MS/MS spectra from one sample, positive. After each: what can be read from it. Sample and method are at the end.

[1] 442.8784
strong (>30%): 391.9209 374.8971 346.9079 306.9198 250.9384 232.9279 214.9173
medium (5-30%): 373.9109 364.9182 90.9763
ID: Likely inorganic or metal-containing ion. Estimated probability 0.80. RT = 0.5 min

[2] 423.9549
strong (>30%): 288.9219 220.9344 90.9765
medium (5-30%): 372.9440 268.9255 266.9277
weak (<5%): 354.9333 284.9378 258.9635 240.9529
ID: Likely inorganic or metal-containing ion. Estimated probability 0.80. RT = 0.5 min

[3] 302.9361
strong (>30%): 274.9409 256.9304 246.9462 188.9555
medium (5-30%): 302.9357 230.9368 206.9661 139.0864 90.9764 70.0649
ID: Likely inorganic or metal-containing ion. Estimated probability 0.80. RT = 0.5 min

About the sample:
Acquired on: Orbitrap Fusion Lumos
Study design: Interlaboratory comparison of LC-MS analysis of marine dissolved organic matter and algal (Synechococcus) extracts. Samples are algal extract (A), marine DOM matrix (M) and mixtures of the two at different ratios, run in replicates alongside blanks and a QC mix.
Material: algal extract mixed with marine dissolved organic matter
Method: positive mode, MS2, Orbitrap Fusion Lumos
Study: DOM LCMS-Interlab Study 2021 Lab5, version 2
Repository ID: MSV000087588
